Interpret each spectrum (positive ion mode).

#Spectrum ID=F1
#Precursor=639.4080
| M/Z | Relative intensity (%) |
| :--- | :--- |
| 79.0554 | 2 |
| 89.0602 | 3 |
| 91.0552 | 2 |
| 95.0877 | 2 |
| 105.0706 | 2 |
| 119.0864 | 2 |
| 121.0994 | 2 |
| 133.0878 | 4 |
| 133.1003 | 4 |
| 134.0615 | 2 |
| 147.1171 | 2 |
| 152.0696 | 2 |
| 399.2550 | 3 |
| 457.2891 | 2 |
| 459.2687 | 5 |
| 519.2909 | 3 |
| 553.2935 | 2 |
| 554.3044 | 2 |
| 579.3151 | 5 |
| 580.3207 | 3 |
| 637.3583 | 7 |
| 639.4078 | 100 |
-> Ion formula probably C38H56NO7+. What was isolated is the M+1 isotope of that ion. tR 269 s.

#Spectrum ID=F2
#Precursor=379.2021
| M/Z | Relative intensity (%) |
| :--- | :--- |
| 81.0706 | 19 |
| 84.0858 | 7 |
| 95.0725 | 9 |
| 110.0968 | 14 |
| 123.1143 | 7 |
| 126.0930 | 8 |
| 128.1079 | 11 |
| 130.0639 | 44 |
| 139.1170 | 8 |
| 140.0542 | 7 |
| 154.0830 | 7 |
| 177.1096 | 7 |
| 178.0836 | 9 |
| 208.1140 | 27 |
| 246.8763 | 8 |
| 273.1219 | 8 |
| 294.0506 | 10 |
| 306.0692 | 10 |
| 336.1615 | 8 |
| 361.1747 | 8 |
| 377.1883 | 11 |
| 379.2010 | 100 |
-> Ion C23H27N2O3+, likely [M+H]+ of C23H26N2O3; structure open. tR 169 s.

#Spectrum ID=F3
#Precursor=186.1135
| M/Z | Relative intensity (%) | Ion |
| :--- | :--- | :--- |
| 83.0869 | 5 |  |
| 97.0928 | 3 |  |
| 113.9640 | 3 |  |
| 114.9713 | 13 |  |
| 117.9798 | 9 |  |
| 118.9429 | 3 |  |
| 125.0970 | 3 |  |
| 126.0909 | 86 | C7H12NO+ (loss of C2H4O2) |
| 128.9503 | 3 |  |
| 132.9580 | 4 |  |
| 134.9696 | 6 |  |
| 144.9656 | 4 |  |
| 146.9614 | 6 |  |
| 153.9580 | 4 |  |
| 157.9759 | 3 |  |
| 159.9648 | 6 |  |
| 163.9355 | 9 |  |
| 174.9818 | 8 |  |
| 179.9547 | 3 |  |
| 179.9811 | 6 |  |
| 181.9491 | 16 |  |
| 186.1140 | 100 | C9H16NO3+ (precursor) |
-> Ion formula probably C9H16NO3+. The call may need more than this one scan. Estimated probability 0.77. tR 52 s.

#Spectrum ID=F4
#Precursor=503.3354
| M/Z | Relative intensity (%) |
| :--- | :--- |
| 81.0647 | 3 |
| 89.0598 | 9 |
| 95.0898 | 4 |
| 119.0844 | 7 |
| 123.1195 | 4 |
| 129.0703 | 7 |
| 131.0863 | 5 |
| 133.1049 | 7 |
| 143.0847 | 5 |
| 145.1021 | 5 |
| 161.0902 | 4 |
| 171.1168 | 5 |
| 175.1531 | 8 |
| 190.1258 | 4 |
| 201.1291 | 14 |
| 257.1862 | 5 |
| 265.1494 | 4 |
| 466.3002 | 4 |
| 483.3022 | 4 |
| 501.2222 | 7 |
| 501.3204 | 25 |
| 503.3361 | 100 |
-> Ion formula probably C30H47O6+. A better scan would help confirm this. tR 181 s.

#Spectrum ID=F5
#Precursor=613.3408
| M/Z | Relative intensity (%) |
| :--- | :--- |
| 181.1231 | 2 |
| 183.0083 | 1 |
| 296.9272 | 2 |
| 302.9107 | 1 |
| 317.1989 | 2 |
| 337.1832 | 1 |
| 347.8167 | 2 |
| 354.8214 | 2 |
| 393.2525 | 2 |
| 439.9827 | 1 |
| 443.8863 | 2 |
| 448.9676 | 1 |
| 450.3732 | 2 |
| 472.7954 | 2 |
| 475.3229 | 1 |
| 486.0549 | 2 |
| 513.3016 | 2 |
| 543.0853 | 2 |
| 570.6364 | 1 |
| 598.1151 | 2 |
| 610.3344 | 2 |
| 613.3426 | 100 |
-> Ion formula probably C26H54NaO14+. Another ion of the same compound would help confirm this. tR 93 s.

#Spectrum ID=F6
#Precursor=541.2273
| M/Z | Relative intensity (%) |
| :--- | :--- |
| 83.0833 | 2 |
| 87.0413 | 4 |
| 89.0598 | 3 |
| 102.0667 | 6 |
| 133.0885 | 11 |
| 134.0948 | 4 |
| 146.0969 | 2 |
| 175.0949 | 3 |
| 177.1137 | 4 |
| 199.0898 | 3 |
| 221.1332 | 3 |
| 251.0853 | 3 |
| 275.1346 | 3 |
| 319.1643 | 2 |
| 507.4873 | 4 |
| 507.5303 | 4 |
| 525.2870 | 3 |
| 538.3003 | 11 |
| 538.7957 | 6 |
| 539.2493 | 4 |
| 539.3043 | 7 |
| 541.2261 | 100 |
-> Low-mass fragments fit 146.0969 C10H12N+, 89.0598 C4H9O2+. tR 156 s.

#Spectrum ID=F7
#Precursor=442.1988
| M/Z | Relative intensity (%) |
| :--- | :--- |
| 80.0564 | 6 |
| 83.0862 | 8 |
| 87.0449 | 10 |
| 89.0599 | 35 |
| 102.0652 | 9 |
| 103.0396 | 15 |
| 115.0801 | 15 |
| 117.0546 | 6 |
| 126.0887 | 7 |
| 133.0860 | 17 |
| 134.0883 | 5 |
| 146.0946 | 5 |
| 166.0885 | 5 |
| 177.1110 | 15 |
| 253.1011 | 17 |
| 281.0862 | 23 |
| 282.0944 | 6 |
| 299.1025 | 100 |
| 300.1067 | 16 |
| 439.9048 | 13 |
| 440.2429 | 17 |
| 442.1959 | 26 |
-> Low-mass fragments fit 117.0546 C5H9O3+, 103.0396 C4H7O3+, 89.0599 C4H9O2+, 87.0449 C4H7O2+, 83.0862 C6H11+. tR 155 s.

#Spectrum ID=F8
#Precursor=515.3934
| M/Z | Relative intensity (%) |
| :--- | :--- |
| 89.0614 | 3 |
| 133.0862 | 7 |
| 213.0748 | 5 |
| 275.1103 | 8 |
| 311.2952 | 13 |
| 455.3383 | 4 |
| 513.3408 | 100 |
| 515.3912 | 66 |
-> Composition C27H56NaO7+; not identified further. Another ion of the same compound would help confirm this. tR 349 s.

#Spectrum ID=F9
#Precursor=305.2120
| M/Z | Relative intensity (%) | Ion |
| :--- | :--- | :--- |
| 81.0709 | 2 |  |
| 121.1027 | 2 |  |
| 131.0878 | 2 |  |
| 161.0965 | 6 | C11H13O+ (loss of C8H16O2) |
| 175.1142 | 2 |  |
| 189.1317 | 2 |  |
| 203.1168 | 2 |  |
| 203.1405 | 2 |  |
| 217.1611 | 12 |  |
| 219.1776 | 7 |  |
| 231.1810 | 3 |  |
| 232.1857 | 5 |  |
| 233.1889 | 3 |  |
| 235.1700 | 16 | C15H23O2+ (loss of C4H6O) |
| 236.1698 | 2 |  |
| 249.1463 | 2 |  |
| 259.1725 | 2 |  |
| 263.2021 | 67 | C17H27O2+ (loss of C2H2O) |
| 264.1984 | 6 |  |
| 303.1417 | 2 |  |
| 303.3091 | 3 |  |
| 305.2111 | 100 | C19H29O3+ (precursor) |
-> Composition C19H29O3+; not identified further. A better scan would help confirm this. Estimated probability 0.96. tR 265 s.

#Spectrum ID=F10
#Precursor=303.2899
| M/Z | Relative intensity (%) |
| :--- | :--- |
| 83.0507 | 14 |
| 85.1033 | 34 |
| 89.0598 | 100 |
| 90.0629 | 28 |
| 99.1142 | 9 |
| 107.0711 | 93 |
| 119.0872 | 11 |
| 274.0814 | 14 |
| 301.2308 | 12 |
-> Low-mass fragments fit 107.0711 C4H11O3+, 89.0598 C4H9O2+. tR 353 s.

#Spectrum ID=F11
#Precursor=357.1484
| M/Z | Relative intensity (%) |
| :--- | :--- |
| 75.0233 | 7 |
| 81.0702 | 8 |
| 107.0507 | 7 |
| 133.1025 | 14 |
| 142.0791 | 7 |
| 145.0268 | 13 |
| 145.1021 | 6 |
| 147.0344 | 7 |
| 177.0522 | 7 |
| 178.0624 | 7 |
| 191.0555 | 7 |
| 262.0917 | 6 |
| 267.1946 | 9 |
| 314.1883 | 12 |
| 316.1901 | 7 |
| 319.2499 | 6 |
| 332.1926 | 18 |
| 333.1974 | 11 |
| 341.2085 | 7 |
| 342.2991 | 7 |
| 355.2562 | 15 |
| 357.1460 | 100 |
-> Low-mass fragments fit 145.1021 C11H13+, 133.1025 C10H13+, 81.0702 C6H9+. tR 209 s.

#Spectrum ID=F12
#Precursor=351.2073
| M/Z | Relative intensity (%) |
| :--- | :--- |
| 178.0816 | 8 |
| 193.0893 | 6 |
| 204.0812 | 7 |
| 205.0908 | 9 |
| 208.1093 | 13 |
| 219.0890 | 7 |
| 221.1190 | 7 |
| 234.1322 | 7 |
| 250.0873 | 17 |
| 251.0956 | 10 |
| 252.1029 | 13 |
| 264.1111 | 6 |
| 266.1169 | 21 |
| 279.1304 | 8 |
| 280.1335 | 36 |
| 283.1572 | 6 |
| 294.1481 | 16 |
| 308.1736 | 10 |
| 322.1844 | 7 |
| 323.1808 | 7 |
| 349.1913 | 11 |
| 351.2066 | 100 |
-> [M+H]+ of C22H26N2O2; best candidate, uncertain: vinpocetine, CCOC(=O)C1=CC2(CC)CCCN3CCc4c(n1c1ccccc41)C32. tR 185 s.

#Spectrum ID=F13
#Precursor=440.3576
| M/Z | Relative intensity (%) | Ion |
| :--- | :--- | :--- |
| 85.1020 | 8 | C6H13+ |
| 89.0605 | 48 | C4H9O2+ |
| 107.0853 | 11 | C8H11+ |
| 123.0800 | 9 | C8H11O+ |
| 133.0865 | 46 | C6H13O3+ |
| 135.1163 | 7 | C10H15+ |
| 141.1671 | 11 |  |
| 161.1310 | 9 |  |
| 177.1122 | 18 | C8H17O4+ |
| 177.1705 | 7 |  |
| 253.1941 | 7 |  |
| 268.2787 | 7 |  |
| 283.1763 | 100 | C12H27O7+ (loss of C10H23N) |
| 284.1815 | 16 |  |
| 299.2579 | 26 |  |
| 319.1854 | 11 |  |
| 378.2289 | 17 |  |
| 379.2125 | 31 |  |
| 423.3305 | 39 | C22H47O7+ (loss of NH3) |
| 424.3411 | 13 |  |
| 433.1922 | 17 |  |
| 438.2519 | 14 |  |
-> Ion formula probably C22H50NO7+. The call may need more than this one scan. Estimated probability 0.54. tR 237 s.
Candidates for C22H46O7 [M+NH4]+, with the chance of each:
  CCCCCCCCCCOCCOCCOCCOCCOCCOCCO (22%)
  something else (78%)

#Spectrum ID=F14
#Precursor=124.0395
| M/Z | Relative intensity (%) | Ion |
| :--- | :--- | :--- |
| 78.0337 | 11 | C5H4N+ (loss of CH2O2) |
| 79.0414 | 7 | C5H5N+• |
| 80.0482 | 11 |  |
| 96.0427 | 7 |  |
| 124.0395 | 100 | C6H6NO2+ (precursor) |
-> Likely nicotinic acid, O=C(O)c1cccnc1 (C6H5NO2, [M+H]+). Estimated probability 0.89. tR 48 s.
Candidates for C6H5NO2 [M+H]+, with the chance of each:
  nicotinic acid, O=C(O)c1cccnc1 (89%)
  something else (11%)

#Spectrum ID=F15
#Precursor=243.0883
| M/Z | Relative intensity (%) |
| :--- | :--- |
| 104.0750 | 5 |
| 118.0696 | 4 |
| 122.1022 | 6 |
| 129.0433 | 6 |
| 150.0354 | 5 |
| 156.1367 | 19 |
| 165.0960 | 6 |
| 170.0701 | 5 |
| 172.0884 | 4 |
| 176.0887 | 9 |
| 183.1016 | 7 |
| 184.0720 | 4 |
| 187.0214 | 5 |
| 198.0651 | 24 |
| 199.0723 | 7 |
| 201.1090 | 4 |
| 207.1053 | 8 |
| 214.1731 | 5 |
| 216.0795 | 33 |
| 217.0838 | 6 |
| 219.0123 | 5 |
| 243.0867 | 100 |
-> Composition C12H11N4O2+; not identified further. A better scan would help confirm this. tR 146 s.

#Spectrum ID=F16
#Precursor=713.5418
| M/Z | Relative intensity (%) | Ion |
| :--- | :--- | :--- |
| 85.1008 | 10 | C6H13+ |
| 87.0444 | 12 | C4H7O2+ |
| 89.0602 | 85 | C4H9O2+ |
| 101.0595 | 10 | C5H9O2+ |
| 117.0926 | 9 |  |
| 127.1487 | 12 | C9H19+ |
| 133.0854 | 100 | C6H13O3+ |
| 134.0902 | 7 |  |
| 135.1003 | 7 |  |
| 141.1645 | 6 | C10H21+ |
| 177.1115 | 60 | C8H17O4+ |
| 221.1402 | 14 | C10H21O5+ |
| 255.2702 | 8 | C17H35O+ |
| 265.1607 | 7 | C19H21O+ |
| 283.2609 | 13 |  |
| 299.2936 | 16 | C19H39O2+ |
| 343.3195 | 12 | C21H43O3+ |
| 503.2991 | 12 |  |
| 504.3058 | 7 |  |
| 697.5075 | 6 | C36H73O12+ (loss of CH4) |
| 710.4313 | 8 |  |
| 713.5424 | 18 | C37H77O12+ (precursor) |
-> Ion C37H77O12+, likely [M+H]+ of C37H76O12; structure open. Estimated probability 0.88. tR 327 s.
Candidates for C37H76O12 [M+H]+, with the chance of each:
  CCCCCCCCCCCCCCCOCCOCCOCCOCCOCCOCCOCCOCCOCCOCCOCCO (43%)
  something else (57%)

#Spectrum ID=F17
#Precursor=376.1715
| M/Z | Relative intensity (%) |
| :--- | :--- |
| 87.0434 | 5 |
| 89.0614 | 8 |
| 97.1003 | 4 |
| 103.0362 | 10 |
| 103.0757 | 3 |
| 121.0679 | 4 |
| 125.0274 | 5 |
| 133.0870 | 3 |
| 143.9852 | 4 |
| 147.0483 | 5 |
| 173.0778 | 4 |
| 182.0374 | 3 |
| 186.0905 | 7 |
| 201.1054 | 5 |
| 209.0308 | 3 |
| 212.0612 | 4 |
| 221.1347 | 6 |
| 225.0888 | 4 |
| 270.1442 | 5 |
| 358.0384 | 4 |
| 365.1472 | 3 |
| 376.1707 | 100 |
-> Low-mass fragments fit 133.0870 C6H13O3+, 87.0434 C4H7O2+. tR 139 s.

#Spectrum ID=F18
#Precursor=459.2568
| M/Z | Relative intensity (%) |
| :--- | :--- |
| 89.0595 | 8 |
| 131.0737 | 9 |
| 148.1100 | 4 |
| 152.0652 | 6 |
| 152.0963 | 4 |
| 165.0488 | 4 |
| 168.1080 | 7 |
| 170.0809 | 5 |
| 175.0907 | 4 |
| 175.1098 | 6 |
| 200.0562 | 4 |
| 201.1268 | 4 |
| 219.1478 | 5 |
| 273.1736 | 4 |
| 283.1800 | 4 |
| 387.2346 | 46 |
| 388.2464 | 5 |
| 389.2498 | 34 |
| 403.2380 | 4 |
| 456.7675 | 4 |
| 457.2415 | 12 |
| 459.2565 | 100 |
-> Low-mass fragments fit 89.0595 C4H9O2+. tR 167 s.

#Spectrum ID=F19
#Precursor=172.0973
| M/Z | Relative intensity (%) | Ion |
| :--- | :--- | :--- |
| 79.0534 | 2 |  |
| 81.0707 | 5 | C6H9+ (loss of C2H5NO3) |
| 83.0512 | 6 |  |
| 83.0870 | 10 |  |
| 93.0706 | 2 |  |
| 98.0973 | 7 | C6H12N+ (loss of C2H2O3) |
| 99.0039 | 2 |  |
| 109.0667 | 3 |  |
| 111.0807 | 2 |  |
| 122.0145 | 2 |  |
| 123.0273 | 2 |  |
| 126.0920 | 53 | C7H12NO+ (loss of CH2O2) |
| 127.0963 | 3 |  |
| 130.9655 | 3 |  |
| 131.9340 | 2 |  |
| 133.0358 | 2 |  |
| 138.9926 | 2 |  |
| 145.0165 | 1 |  |
| 148.0204 | 2 |  |
| 148.9771 | 2 |  |
| 149.9453 | 2 |  |
| 172.0971 | 100 | C8H14NO3+ (precursor) |
-> Ion C8H14NO3+, likely [M+H]+ of C8H13NO3; structure open. A better scan would help confirm this. Estimated probability 0.90. tR 33 s.

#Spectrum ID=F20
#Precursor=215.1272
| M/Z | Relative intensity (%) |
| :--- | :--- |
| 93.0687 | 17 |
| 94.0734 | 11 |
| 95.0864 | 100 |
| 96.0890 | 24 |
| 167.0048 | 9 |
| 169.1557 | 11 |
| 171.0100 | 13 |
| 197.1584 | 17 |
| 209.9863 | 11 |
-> Ion formula probably C11H19O4+. tR 174 s.

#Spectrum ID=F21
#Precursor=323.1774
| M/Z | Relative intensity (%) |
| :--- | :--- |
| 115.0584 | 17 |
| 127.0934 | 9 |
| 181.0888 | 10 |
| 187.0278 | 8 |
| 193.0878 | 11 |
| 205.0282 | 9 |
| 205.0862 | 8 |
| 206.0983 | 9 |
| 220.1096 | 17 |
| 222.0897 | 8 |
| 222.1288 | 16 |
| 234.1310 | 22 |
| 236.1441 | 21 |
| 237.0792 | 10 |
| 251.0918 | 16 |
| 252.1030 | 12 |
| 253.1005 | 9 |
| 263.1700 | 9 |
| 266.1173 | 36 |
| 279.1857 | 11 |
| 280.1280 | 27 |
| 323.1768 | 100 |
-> [M+H]+ of C20H22N2O2; a weak lead is Apovincaminic acid, CCC12C=C(C(=O)O)n3c4c(c5ccccc53)CCN(CCC1)C42 or something close to it. tR 89 s.

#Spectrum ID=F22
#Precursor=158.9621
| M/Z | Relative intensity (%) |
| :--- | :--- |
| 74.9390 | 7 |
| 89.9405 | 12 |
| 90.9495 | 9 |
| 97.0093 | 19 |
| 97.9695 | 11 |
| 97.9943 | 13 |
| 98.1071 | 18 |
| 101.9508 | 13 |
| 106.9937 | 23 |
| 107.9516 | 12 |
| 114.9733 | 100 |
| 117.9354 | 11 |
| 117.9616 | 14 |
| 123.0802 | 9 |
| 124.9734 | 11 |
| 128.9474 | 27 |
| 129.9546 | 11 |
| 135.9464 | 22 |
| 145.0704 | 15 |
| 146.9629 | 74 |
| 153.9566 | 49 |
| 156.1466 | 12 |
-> Likely inorganic or metal-containing ion. Estimated probability 0.80. tR 139 s.

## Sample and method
Organism or sample type: Homo sapiens
MS platform: maXis
Study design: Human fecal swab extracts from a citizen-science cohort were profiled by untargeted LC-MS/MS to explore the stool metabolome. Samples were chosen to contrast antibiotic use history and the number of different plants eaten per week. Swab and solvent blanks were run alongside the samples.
Extract: 90% ethanol
Material: feces (swab extract)
Project: AMG 500 09202016
